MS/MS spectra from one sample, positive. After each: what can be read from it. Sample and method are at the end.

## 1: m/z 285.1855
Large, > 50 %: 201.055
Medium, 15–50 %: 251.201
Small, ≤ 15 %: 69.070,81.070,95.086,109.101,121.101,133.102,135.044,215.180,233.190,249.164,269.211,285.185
The ion is C19H25O2+. This scan alone may not settle the call. Much of the strong signal is not assigned to this ion. Elutes at 5.1 min.

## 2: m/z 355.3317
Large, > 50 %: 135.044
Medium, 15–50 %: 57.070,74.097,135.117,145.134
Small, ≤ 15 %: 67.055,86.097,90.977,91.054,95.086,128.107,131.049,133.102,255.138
Likely formula C21H42N2O2 ([M+H]+, ion C21H43N2O2+). Elutes at 5.7 min.
Peak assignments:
  m/z 57.070 C4H9+
  m/z 67.055 C5H7+
  m/z 74.097 C4H12N+
  m/z 86.097 C5H12N+
  m/z 91.054 C7H7+
  m/z 95.086 C7H11+
  m/z 128.107 C7H14NO+
  m/z 133.102 C10H13+
  m/z 135.117 C10H15+
  m/z 145.134 C7H17N2O+
Candidates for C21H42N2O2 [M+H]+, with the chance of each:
  0.15 CCCCCCCCCCCCCC(=O)NCCCCCNC(C)=O (in silico)
  0.85 something else

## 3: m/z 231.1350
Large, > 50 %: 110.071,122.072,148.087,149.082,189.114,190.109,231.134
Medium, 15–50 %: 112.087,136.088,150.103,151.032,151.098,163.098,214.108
Ion formula probably C11H15N6+. Another ion of the same compound would help confirm this. Elutes at 8.2 min.
Peak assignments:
  m/z 110.071 C5H8N3+ loss of C6H7N3
  m/z 112.087 C5H10N3+ loss of C6H5N3
  m/z 122.072 C6H8N3+ loss of C5H7N3
  m/z 136.088 C7H10N3+ loss of C4H5N3
  m/z 148.087 C8H10N3+ loss of C3H5N3
  m/z 149.082 C7H9N4+ loss of C4H6N2
  m/z 150.103 C8H12N3+ loss of C3H3N3
  m/z 151.098 C7H11N4+ loss of C4H4N2
  m/z 163.098 C8H11N4+ loss of C3H4N2
  m/z 189.114 C10H13N4+ loss of CH2N2
  m/z 190.109 C9H12N5+ loss of C2H3N
  m/z 214.108 C11H12N5+ loss of NH3
  m/z 231.134 C11H15N6+ precursor

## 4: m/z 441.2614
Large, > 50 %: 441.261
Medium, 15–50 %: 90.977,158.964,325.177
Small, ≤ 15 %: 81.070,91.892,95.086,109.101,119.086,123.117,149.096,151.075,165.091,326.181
The ion is C25H38NaO5+. Likely class: Lactones. Elutes at 5.7 min.
Peak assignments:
  m/z 81.070 C6H9+
  m/z 95.086 C7H11+
  m/z 109.101 C8H13+
  m/z 119.086 C9H11+
  m/z 123.117 C9H15+
  m/z 149.096 C10H13O+
  m/z 151.075 C9H11O2+
  m/z 165.091 C10H13O2+
  m/z 325.177 C19H26NaO3+ loss of C6H12O2
  m/z 441.261 C25H38NaO5+ precursor

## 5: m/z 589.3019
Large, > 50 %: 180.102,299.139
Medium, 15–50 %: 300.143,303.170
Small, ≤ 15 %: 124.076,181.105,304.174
Tentatively C=CC1=C(C)C(Cc2[nH]c(Cc3[nH]c(C=C4NC(=O)C(C)=C4CC)c(C)c3CCC(=O)O)c(CCC(=O)O)c2C)NC1=O or a related isomer (C33H40N4O6, [M+H]+). Likely class: Tetrapyrroles and derivatives. Elutes at 5.7 min.
Peak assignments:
  m/z 124.076 C7H10NO+
  m/z 180.102 C10H14NO2+
  m/z 299.139 C17H19N2O3+
  m/z 303.170 C17H23N2O3+

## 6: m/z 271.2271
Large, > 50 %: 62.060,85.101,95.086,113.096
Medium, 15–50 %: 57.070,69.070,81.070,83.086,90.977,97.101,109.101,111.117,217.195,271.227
Likely formula C16H30O3 ([M+H]+, ion C16H31O3+). Likely class: Fatty Acyls. Elutes at 5.6 min.
Peak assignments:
  m/z 57.070 C4H9+
  m/z 69.070 C5H9+
  m/z 81.070 C6H9+ loss of C10H22O3
  m/z 83.086 C6H11+ loss of C10H20O3
  m/z 85.101 C6H13+ loss of C10H18O3
  m/z 95.086 C7H11+ loss of C9H20O3
  m/z 97.101 C7H13+ loss of C9H18O3
  m/z 109.101 C8H13+ loss of C8H18O3
  m/z 111.117 C8H15+ loss of C8H16O3
  m/z 113.096 C7H13O+ loss of C9H18O2
  m/z 217.195 C16H25+ loss of 3 H2O
  m/z 271.227 C16H31O3+ precursor
Candidates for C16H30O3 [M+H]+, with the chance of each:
  0.30 10-keto palmitic acid, CCCCCCC(=O)CCCCCCCCC(=O)O
  0.70 something else

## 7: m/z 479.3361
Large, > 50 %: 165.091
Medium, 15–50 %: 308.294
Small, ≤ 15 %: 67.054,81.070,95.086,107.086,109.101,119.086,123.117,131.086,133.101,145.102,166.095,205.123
Likely formula C28H46O6 ([M+H]+, ion C28H47O6+). Elutes at 5.4 min.
Peak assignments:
  m/z 67.054 C5H7+
  m/z 81.070 C6H9+
  m/z 95.086 C7H11+
  m/z 107.086 C8H11+
  m/z 109.101 C8H13+
  m/z 119.086 C9H11+
  m/z 123.117 C9H15+
  m/z 131.086 C10H11+
  m/z 133.101 C10H13+
  m/z 145.102 C11H13+
  m/z 165.091 C10H13O2+
  m/z 205.123 C13H17O2+

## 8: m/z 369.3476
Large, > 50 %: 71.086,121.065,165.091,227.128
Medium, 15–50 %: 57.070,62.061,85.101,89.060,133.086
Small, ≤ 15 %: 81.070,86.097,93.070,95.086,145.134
Likely formula C22H44N2O2 ([M+H]+, ion C22H45N2O2+). Likely class: Carboximidic acids and derivatives. This scan alone may not settle the call. Elutes at 5.9 min.
Peak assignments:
  m/z 57.070 C4H9+
  m/z 62.061 C2H8NO+
  m/z 71.086 C5H11+
  m/z 81.070 C6H9+
  m/z 85.101 C6H13+
  m/z 86.097 C5H12N+
  m/z 93.070 C7H9+
  m/z 95.086 C7H11+
  m/z 121.065 C8H9O+
  m/z 145.134 C7H17N2O+
  m/z 165.091 C10H13O2+
Candidates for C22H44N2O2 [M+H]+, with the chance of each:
  0.11 CCCCCCCCCCCCCCC(=O)NCCCCCNC(C)=O (in silico)
  0.89 something else

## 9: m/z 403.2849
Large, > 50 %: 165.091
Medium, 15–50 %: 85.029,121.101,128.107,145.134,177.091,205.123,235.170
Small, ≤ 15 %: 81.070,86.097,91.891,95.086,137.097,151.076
By mass alone: 145.134 C7H17N2O+, 137.097 C9H13O+, 128.107 C7H14NO+, 121.101 C9H13+, 95.086 C7H11+, 86.097 C5H12N+, 85.029 C4H5O2+, 81.070 C6H9+. No confident formula. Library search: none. Elutes at 5.7 min.

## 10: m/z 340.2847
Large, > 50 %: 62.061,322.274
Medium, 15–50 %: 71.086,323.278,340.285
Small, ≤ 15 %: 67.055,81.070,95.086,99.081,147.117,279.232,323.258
Likely formula C20H37NO3 ([M+H]+, ion C20H38NO3+). Elutes at 5.1 min.
Peak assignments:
  m/z 62.061 C2H8NO+
  m/z 67.055 C5H7+
  m/z 71.086 C5H11+
  m/z 81.070 C6H9+
  m/z 95.086 C7H11+
  m/z 99.081 C6H11O+
  m/z 147.117 C11H15+ loss of C9H23NO3
  m/z 279.232 C18H31O2+ loss of C2H7NO
  m/z 322.274 C20H36NO2+ loss of H2O
  m/z 323.258 C20H35O3+ loss of NH3
  m/z 340.285 C20H38NO3+ precursor

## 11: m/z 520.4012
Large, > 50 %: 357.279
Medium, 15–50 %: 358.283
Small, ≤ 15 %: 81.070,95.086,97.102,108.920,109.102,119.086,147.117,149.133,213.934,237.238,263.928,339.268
Ion formula probably C31H54NO5+. Elutes at 6.8 min.
Peak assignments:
  m/z 81.070 C6H9+
  m/z 95.086 C7H11+
  m/z 97.102 C7H13+
  m/z 109.102 C8H13+
  m/z 119.086 C9H11+
  m/z 147.117 C11H15+
  m/z 149.133 C11H17+
  m/z 357.279 C24H37O2+ loss of C7H17NO3
Candidates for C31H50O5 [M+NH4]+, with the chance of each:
  0.07 CC(CCC(=O)O)C1CCC2C3CCC4CC(OC(=O)C5CCCCC5)CCC4(C)C3CC(O)C12C (in silico)
  0.05 CC(CCC(=O)O)C1CCC2C3C(O)CC4CC(OC(=O)C5CCCCC5)CCC4(C)C3CCC12C (in silico)
  0.88 something else

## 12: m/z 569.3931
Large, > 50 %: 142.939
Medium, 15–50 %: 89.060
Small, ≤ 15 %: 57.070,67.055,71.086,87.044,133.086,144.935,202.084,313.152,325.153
By mass alone: 133.086 C6H13O3+, 89.060 C4H9O2+, 87.044 C4H7O2+, 67.055 C5H7+, 57.070 C4H9+. No confident formula. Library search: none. Elutes at 5.7 min.

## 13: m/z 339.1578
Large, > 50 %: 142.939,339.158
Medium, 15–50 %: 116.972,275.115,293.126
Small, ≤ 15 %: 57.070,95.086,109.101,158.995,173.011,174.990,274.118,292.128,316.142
By mass alone: 109.101 C8H13+, 95.086 C7H11+, 57.070 C4H9+. No confident formula. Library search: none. Elutes at 5.8 min.

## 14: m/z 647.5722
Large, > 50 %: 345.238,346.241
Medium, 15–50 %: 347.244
Ion formula probably C40H75N2O4+. Elutes at 6.0 min.

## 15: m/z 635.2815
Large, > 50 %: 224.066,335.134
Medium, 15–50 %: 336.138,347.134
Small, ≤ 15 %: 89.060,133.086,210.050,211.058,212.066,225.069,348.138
By mass alone: 133.086 C6H13O3+, 89.060 C4H9O2+. No confident formula. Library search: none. Elutes at 5.8 min.

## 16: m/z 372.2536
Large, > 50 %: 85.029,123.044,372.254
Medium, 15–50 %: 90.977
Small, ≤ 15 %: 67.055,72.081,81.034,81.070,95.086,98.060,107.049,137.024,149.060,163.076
Likely formula C23H33NO3 ([M+H]+, ion C23H34NO3+). Elutes at 5.2 min.
Peak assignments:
  m/z 67.055 C5H7+
  m/z 72.081 C4H10N+
  m/z 81.034 C5H5O+
  m/z 81.070 C6H9+
  m/z 85.029 C4H5O2+
  m/z 95.086 C7H11+
  m/z 98.060 C5H8NO+
  m/z 107.049 C7H7O+
  m/z 123.044 C7H7O2+
  m/z 137.024 C7H5O3+
  m/z 149.060 C9H9O2+
  m/z 163.076 C10H11O2+
  m/z 372.254 C23H34NO3+ precursor
Candidates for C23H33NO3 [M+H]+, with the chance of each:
  0.21 CC(C)CNC(=O)C=CC=CCCCCCCC=Cc1ccc(O)c(O)c1 (in silico)
  0.79 something else

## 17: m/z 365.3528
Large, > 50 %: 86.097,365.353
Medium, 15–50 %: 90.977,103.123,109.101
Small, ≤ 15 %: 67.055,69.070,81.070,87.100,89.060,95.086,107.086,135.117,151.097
Likely formula C23H44N2O ([M+H]+, ion C23H45N2O+). Elutes at 5.2 min.
Peak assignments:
  m/z 67.055 C5H7+
  m/z 69.070 C5H9+
  m/z 81.070 C6H9+
  m/z 86.097 C5H12N+
  m/z 95.086 C7H11+
  m/z 103.123 C5H15N2+
  m/z 107.086 C8H11+
  m/z 109.101 C8H13+
  m/z 135.117 C10H15+
  m/z 365.353 C23H45N2O+ precursor

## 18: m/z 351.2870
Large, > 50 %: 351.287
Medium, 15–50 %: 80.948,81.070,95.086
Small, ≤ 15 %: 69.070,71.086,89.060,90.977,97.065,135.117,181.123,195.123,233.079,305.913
Ion formula probably C20H40NaO3+. Another ion of the same compound would help confirm this. Elutes at 5.3 min.
Peak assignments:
  m/z 69.070 C5H9+
  m/z 71.086 C5H11+
  m/z 81.070 C6H9+
  m/z 95.086 C7H11+
  m/z 97.065 C6H9O+
  m/z 135.117 C10H15+
  m/z 351.287 C20H40NaO3+ precursor

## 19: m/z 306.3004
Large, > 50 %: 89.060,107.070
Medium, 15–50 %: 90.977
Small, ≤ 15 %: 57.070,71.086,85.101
Tentatively 2-(2-tridecoxyethoxy)ethanol, CCCCCCCCCCCCCOCCOCCO or a related isomer (C17H36O3, [M+NH4]+). Elutes at 6.4 min.
Peak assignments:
  m/z 57.070 C4H9+
  m/z 71.086 C5H11+
  m/z 85.101 C6H13+
  m/z 107.070 C4H11O3+ loss of C13H29N
Candidates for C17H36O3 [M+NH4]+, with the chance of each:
  0.65 2-(2-tridecoxyethoxy)ethanol, CCCCCCCCCCCCCOCCOCCO
  0.35 something else

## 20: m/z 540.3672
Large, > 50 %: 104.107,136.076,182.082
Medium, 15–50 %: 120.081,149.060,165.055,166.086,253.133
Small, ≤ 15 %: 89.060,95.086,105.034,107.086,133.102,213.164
Tentatively tyrosinolithocholic acid, CC(CCC(=O)NC(Cc1ccc(O)cc1)C(=O)O)C1CCC2C3CCC4CC(O)CCC4(C)C3CCC12C or a related isomer (C33H49NO5, [M+H]+). Likely class: Steroids and steroid derivatives. Elutes at 5.2 min.
Peak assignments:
  m/z 95.086 C7H11+
  m/z 104.107 C5H14NO+
  m/z 105.034 C7H5O+
  m/z 107.086 C8H11+
  m/z 120.081 C8H10N+
  m/z 133.102 C10H13+
  m/z 136.076 C8H10NO+
  m/z 149.060 C9H9O2+
  m/z 165.055 C9H9O3+
  m/z 166.086 C9H12NO2+
  m/z 182.082 C9H12NO3+
  m/z 213.164 C16H21+
Candidates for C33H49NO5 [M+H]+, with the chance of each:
  0.32 tyrosinolithocholic acid, CC(CCC(=O)NC(Cc1ccc(O)cc1)C(=O)O)C1CCC2C3CCC4CC(O)CCC4(C)C3CCC12C
  0.04 CC(CCC(=O)NC(Cc1ccc(O)cc1)C(=O)O)C1CCC2C3C(O)CC4CCCCC4(C)C3CCC12C (in silico)
  0.64 something else

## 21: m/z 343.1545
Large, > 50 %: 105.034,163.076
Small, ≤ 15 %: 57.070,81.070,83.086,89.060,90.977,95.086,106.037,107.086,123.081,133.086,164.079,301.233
[M+H]+ of C20H22O5; best candidate, uncertain: Di(propylene glycol) dibenzoate, CC(COCC(C)OC(=O)c1ccccc1)OC(=O)c1ccccc1. Elutes at 6.3 min.
Peak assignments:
  m/z 57.070 C4H9+
  m/z 81.070 C6H9+
  m/z 83.086 C6H11+
  m/z 95.086 C7H11+
  m/z 105.034 C7H5O+
  m/z 107.086 C8H11+
  m/z 123.081 C8H11O+
  m/z 163.076 C10H11O2+ loss of C10H12O3
Candidates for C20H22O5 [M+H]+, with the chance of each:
  0.59 Di(propylene glycol) dibenzoate, CC(COCC(C)OC(=O)c1ccccc1)OC(=O)c1ccccc1
  0.11 2-(2-benzoyloxypropoxy)propyl benzoate, CC(COC(=O)c1ccccc1)OCC(C)OC(=O)c1ccccc1
  0.10 3-(3-benzoyloxypropoxy)propyl benzoate, O=C(OCCCOCCCOC(=O)c1ccccc1)c1ccccc1
  0.09 2-(1-benzoyloxypropan-2-yloxy)propyl benzoate, CC(COC(=O)c1ccccc1)OC(C)COC(=O)c1ccccc1
  0.11 something else

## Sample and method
Sample origin: Homo sapiens
Instrument: Q Exactive
Study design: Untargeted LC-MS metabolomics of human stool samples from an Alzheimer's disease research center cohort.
Material: stool
Study: U19 Stanford ADRC Samples
Tags: metabolomics, stool samples
